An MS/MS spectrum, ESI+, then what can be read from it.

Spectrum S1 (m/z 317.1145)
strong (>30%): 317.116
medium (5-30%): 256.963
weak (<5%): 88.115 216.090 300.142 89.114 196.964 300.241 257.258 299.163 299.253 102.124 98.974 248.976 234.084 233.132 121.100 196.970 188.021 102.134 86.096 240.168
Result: Tentative composition C16H22KO4+. This ion alone may not settle the call. Retention time: 675 s.

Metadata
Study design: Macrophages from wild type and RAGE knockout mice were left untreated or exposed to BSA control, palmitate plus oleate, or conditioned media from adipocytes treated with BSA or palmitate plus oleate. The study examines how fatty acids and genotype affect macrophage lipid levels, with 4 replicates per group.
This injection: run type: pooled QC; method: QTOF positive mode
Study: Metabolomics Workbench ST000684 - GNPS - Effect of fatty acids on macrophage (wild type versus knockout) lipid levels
